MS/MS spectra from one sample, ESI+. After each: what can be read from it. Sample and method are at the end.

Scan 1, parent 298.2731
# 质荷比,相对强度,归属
280.263,999,C18H34NO+ loss of H2O
298.276,406,C18H36NO2+ (precursor)
281.268,151,
262.256,98,
268.261,45,C17H34NO+ loss of CH2O
169.082,41,
C18H36NO2+; most likely C18H35NO2 as [M+H]+. No structure assigned. A better scan would help confirm this. (p = 0.77). Elutes at 293 s.

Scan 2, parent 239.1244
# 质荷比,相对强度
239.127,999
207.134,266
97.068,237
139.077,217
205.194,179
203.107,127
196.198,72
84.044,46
Ion formula probably C11H20NaO4+. A better scan would help confirm this. Elutes at 291 s.

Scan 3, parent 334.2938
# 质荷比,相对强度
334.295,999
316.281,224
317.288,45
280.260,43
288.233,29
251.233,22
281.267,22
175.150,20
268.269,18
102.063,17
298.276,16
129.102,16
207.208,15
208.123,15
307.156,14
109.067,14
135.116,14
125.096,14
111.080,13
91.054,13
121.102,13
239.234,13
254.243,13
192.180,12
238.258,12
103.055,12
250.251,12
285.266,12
Ion formula probably C18H40NO4+. A better scan would help confirm this. Elutes at 292 s.

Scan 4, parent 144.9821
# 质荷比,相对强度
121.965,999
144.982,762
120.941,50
Ion formula probably C5H2N2NaS+. A better scan would help confirm this. Some main peaks are unassigned, so the spectrum may be mixed. Elutes at 287 s.

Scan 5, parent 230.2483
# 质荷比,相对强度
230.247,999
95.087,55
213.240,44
Ion formula probably C14H32NO+. A better scan would help confirm this. Elutes at 285 s.

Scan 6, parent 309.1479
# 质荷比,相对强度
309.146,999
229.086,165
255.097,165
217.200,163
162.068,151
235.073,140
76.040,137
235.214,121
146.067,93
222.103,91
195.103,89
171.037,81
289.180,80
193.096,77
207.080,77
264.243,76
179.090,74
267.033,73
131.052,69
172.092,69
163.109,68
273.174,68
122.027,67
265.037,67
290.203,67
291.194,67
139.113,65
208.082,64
Ion formula probably C20H21O3+. Elutes at 288 s.

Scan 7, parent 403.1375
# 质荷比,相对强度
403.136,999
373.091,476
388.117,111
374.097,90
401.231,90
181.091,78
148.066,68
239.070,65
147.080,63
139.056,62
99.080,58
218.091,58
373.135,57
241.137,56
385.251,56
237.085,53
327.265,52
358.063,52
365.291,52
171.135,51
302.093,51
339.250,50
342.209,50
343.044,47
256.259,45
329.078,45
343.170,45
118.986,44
Ion formula probably C21H23O8+. Elutes at 284 s.

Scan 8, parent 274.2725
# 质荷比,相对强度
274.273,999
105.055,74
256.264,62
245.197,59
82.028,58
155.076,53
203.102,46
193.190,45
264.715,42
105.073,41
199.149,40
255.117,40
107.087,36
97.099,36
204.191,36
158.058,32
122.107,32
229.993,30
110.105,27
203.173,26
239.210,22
Ion formula probably C16H36NO2+. A better scan would help confirm this. Elutes at 284 s.

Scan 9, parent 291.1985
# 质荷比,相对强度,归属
273.186,999,C15H29O2S+ loss of H2O
291.199,195,C15H31O3S+ (precursor)
274.193,136,
272.258,112,
254.247,65,
Ion formula probably C15H31O3S+. (p = 0.50). Elutes at 285 s.

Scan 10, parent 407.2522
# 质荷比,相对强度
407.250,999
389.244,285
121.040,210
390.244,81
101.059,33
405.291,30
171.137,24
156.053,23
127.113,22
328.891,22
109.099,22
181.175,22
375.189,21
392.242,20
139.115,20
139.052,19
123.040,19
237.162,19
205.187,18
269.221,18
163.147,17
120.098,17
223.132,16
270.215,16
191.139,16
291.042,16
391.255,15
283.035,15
Precursor loses H2O to 389.244. Ranked ion formulas (unconfirmed): C22H35N2O5+ 0.76. The first would be C22H34N2O5 as [M+H]+. Assuming C22H35N2O5+: fragment formulas: 389.244 C22H33N2O4+, 269.221 C15H29N2O2+, 223.132 C13H19O3+, 191.139 C8H19N2O3+, 171.137 C10H19O2+, 163.147 C12H19+, 123.040 C2H7N2O4+, 121.040 C6H5N2O+, 101.059 C5H9O2+. Elutes at 294 s.

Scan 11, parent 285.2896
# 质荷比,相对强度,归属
285.289,999,C17H37N2O+ (precursor)
240.232,714,C15H30NO+ loss of C2H7N
241.233,64,
[M+H]+ of C17H36N2O; probably N-[3-(Dimethylamino)propyl]dodecanamide, CCCCCCCCCCCC(=O)NCCCN(C)C or a near isomer. Class: Fatty Acyls. (p = 0.89). Elutes at 285 s.
Chance of each structure for C17H36N2O [M+H]+: N-[3-(Dimethylamino)propyl]dodecanamide, CCCCCCCCCCCC(=O)NCCCN(C)C 0.89; none of these 0.11

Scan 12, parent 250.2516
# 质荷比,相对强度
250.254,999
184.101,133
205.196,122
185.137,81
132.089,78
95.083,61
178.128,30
The ion is C17H32N+. A better scan would help confirm this. Elutes at 294 s.

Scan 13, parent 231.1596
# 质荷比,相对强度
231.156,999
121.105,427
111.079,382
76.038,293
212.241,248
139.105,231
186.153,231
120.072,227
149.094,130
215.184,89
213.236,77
The ion is C12H23O4+. A better scan would help confirm this. Elutes at 283 s.

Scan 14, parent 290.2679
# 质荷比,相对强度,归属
290.267,999,C16H36NO3+ (precursor)
272.258,111,C16H34NO2+ loss of H2O
242.248,48,C15H32NO+ loss of CH4O2
254.248,42,C16H32NO+ loss of 2 H2O
243.258,21,
273.261,20,
236.236,19,C16H30N+ loss of 3 H2O
95.079,15,
109.101,15,C8H13+
258.159,15,
238.224,14,
249.071,14,
273.191,14,
193.155,13,
268.142,13,
261.252,13,
91.056,13,
97.099,13,
255.265,12,
123.118,11,C9H15+
275.202,11,
259.164,10,
266.062,10,
245.123,10,
181.098,9,
243.126,9,
85.069,9,
270.245,9,
Ion formula probably C16H36NO3+. (p = 0.84). Elutes at 288 s.

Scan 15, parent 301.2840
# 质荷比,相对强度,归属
240.232,999,C15H30NO+ loss of C2H7NO
301.282,587,C17H37N2O2+ (precursor)
241.234,184,
C17H37N2O2+; most likely C17H36N2O2 as [M+H]+. No structure assigned. A better scan would help confirm this. (p = 0.90). Elutes at 286 s.
Chance of each structure for C17H36N2O2 [M+H]+: lauramidopropyl dimethylamine oxide, CCCCCCCCCCCC(=O)NCCC[N+](C)(C)[O-] 0.45; none of these 0.55

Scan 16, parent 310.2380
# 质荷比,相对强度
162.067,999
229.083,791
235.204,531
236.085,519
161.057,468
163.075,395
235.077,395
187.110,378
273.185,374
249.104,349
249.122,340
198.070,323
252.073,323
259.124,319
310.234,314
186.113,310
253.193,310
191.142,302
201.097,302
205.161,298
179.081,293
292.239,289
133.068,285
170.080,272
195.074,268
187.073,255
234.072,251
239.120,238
Ion formula probably C18H32NO3+. Elutes at 288 s.

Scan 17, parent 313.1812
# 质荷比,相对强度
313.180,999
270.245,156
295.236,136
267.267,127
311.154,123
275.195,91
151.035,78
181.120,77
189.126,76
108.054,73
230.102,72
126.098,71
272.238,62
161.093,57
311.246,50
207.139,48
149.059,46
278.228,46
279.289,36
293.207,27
Ion formula probably C20H25O3+. A better scan would help confirm this. Elutes at 287 s.

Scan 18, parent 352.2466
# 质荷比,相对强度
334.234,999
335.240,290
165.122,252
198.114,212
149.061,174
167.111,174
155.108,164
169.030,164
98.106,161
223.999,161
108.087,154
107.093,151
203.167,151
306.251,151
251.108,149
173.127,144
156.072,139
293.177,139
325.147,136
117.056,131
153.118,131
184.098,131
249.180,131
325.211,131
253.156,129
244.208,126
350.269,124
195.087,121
Precursor loses H2O to 334.234. Elutes at 284 s.

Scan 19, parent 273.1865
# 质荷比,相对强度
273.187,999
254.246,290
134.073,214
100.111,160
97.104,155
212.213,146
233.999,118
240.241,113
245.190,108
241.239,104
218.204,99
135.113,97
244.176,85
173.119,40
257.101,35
Precursor loses CO to 245.190. By mass alone: 100.111 C6H14N+. Elutes at 285 s.

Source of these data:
Species: Homo sapiens
Acquired on: maXis
Preparation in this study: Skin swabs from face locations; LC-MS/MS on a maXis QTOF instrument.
Material: facial skin swab
Treatment: Colgate facial cleanser
Time: day 14, 4 hours after use
Data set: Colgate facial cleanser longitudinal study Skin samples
Keywords: Facial cleanser, skin, temporal
